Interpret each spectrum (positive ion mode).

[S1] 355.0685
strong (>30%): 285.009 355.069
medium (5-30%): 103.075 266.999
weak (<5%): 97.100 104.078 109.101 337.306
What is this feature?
Reads as siloxane background ion. Estimated probability 0.95. tR 1006 s.

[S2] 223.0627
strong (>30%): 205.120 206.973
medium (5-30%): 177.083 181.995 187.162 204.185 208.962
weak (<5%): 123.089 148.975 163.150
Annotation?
Reads as siloxane background ion. A better scan would help confirm this. Estimated probability 0.93. tR 1008 s.

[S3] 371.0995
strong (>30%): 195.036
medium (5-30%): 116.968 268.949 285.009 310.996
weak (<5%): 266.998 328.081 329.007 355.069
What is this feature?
Reads as siloxane background ion. A better scan would help confirm this. Estimated probability 0.93. tR 1008 s.

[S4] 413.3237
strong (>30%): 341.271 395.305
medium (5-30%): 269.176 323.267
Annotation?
Tentative composition C24H45O5+. A better scan would help confirm this. tR 1031 s.

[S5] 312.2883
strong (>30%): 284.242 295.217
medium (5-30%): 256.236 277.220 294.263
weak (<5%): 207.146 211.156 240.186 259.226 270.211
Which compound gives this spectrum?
Tentative composition C19H38NO2+. Much of the strong signal is not assigned to this ion. tR 1043 s.

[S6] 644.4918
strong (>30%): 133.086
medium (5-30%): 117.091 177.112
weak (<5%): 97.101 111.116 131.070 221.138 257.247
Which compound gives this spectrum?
[M+NH4]+ of C32H66O11; a weak lead is CCCCCCCCCCCCOCCOCCOCCOCCOCCOCCOCCOCCOCCOCCO or something close to it. Class: Organooxygen compounds. Estimated probability 0.69. tR 1054 s.
Ranked candidates for C32H66O11 [M+NH4]+: 0.69 CCCCCCCCCCCCOCCOCCOCCOCCOCCOCCOCCOCCOCCOCCO; 0.31 other

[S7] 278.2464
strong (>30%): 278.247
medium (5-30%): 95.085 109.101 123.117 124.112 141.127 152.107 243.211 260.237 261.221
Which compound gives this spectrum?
Precursor loses NH3 to 261.221, H2O to 260.237, H2O + NH3 to 243.211. Tentatively the lipid FA 18:3 amide (C18H31NO, [M+H]+). Estimated probability 0.56. tR 1057 s.

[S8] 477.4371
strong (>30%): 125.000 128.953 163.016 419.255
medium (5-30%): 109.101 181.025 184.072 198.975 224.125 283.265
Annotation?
Tentative composition C28H58N2NaO2+. This ion alone may not settle the call. tR 1076 s.

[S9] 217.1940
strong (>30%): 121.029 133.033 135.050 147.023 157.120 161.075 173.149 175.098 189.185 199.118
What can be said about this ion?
Ion formula C16H25+; adduct and structure open. A better scan would help confirm this. Much of the strong signal is not assigned to this ion. tR 1086 s.

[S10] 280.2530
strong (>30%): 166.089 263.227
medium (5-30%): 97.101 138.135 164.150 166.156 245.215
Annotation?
Precursor loses NH3 to 263.227. Formula: undetermined. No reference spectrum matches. tR 1113 s.

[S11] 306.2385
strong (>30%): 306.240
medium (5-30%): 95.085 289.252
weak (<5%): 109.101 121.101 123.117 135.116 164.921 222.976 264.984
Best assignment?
Small ions: 123.117 C9H15+, 109.101 C8H13+, 95.085 C7H11+. Formula: undetermined. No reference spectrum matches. tR 1117 s.

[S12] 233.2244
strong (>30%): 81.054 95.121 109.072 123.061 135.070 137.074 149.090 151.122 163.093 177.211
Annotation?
Ion formula C17H29+; adduct and structure open. A better scan would help confirm this. Much of the strong signal is not assigned to this ion. tR 1126 s.

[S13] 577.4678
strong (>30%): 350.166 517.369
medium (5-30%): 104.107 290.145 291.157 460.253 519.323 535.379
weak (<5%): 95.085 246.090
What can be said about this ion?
Tentative composition C36H62N2NaO2+. This ion alone may not settle the call. Much of the strong signal is not assigned to this ion. tR 1126 s.

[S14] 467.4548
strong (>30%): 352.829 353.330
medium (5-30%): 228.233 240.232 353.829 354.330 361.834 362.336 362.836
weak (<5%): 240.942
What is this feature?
Tentative composition C29H59N2O2+. tR 1129 s.

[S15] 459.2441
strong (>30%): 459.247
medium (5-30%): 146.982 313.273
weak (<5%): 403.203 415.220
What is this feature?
[M+Na]+ of C21H41O7P; a weak lead is C=COP(=O)(O)OCC(O)COC(=O)CCCCCCCCCCCCCCC or something close to it. Class: Glycerophospholipids. Estimated probability 0.51. tR 1144 s.
Ranked candidates for C21H41O7P [M+Na]+: 0.25 C=COP(=O)(O)OCC(O)COC(=O)CCCCCCCCCCCCCCC; 0.10 CCCCCCCCCCCCCCCC(=O)OCC(O)COP1(=O)OCCO1 (in silico); 0.65 other

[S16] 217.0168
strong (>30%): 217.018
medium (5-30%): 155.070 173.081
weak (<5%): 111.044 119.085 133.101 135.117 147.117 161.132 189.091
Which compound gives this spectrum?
Small ions: 111.044 C6H7O2+. Formula: undetermined. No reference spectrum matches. tR 1151 s.

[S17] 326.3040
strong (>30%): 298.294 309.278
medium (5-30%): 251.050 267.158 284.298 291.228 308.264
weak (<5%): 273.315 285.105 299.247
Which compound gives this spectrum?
Precursor loses NH3 to 309.278. Tentative composition C20H40NO2+. Much of the strong signal is not assigned to this ion. tR 1155 s.

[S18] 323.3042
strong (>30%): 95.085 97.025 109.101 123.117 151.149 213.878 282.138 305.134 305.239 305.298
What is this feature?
Tentative composition C20H39N2O+. tR 1155 s.

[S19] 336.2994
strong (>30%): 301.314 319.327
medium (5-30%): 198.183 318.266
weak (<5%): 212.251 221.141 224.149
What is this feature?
Tentative composition C20H38N3O+. A better scan would help confirm this. Much of the strong signal is not assigned to this ion. tR 1161 s.

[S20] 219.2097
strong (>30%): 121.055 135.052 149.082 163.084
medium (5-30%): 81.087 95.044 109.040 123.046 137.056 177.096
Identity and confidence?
Ion formula C16H27+; adduct and structure open. A better scan would help confirm this. Much of the strong signal is not assigned to this ion. tR 1180 s.

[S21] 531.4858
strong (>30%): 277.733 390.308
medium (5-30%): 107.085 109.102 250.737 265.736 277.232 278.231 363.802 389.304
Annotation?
Tentative composition C34H63N2O2+. A better scan would help confirm this. Much of the strong signal is not assigned to this ion. tR 1181 s.

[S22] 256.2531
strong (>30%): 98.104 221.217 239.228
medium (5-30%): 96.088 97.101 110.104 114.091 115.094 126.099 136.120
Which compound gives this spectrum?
Precursor loses NH3 to 239.228, H2O + NH3 to 221.217. Formula: undetermined. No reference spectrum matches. tR 1182 s.

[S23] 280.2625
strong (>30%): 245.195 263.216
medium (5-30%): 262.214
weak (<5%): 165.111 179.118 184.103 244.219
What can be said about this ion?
Ion formula C18H34NO+; adduct and structure open. A better scan would help confirm this. Much of the strong signal is not assigned to this ion. tR 1198 s.

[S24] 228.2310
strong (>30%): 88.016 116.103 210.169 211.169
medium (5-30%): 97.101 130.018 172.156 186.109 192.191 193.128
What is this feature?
Tentative composition C14H30NO+. Much of the strong signal is not assigned to this ion. tR 1199 s.

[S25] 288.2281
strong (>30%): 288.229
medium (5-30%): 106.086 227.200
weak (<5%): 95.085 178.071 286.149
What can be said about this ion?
Ion formula C17H31NNaO+; adduct and structure open. This ion alone may not settle the call. tR 1203 s.

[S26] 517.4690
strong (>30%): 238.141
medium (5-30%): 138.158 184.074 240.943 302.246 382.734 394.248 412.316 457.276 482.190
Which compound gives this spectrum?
Tentative composition C31H62N2NaO2+. This ion alone may not settle the call. tR 1209 s.

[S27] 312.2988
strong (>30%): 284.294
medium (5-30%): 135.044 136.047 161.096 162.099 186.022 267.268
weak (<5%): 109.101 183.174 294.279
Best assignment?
Ranked ion formulas (unconfirmed): C18H38N3O+, score 0.23. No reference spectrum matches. tR 1211 s.

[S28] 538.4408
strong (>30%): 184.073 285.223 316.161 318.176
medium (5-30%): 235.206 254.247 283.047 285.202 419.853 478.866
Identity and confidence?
Formula: undetermined. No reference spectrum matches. tR 1213 s.

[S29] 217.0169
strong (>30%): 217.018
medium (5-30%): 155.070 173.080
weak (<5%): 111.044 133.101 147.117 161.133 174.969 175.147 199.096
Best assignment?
Small ions: 111.044 C6H7O2+. Formula: undetermined. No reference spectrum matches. tR 1232 s.

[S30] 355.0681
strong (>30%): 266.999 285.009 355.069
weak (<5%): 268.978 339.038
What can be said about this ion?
Reads as siloxane background ion. Estimated probability 0.95. tR 1241 s.

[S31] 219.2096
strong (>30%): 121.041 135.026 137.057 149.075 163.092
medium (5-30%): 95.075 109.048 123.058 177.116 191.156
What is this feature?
Ion formula C16H27+; adduct and structure open. A better scan would help confirm this. Much of the strong signal is not assigned to this ion. tR 1245 s.

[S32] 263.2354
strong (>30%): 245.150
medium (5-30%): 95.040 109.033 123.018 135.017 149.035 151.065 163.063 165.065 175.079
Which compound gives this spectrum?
Ion formula C18H31O+; adduct and structure open. A better scan would help confirm this. Much of the strong signal is not assigned to this ion. tR 1267 s.

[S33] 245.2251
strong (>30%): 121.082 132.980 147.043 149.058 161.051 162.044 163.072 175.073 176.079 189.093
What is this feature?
Tentative composition C18H29+. This ion alone may not settle the call. Much of the strong signal is not assigned to this ion. tR 1275 s.

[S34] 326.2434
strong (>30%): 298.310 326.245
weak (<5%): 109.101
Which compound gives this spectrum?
Tentative composition C20H33NNaO+. This ion alone may not settle the call. tR 1283 s.

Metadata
Source: Homo sapiens
Instrument: LTQ Orbitrap Velos
Preparation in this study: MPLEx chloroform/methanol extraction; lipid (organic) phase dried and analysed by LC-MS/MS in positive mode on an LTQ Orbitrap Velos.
Material: Calu-3 2B4 cells
Time: 7 hours
Method: lipidomics, positive mode
Treatment: MERS-CoV expressing RFP infection
Dataset: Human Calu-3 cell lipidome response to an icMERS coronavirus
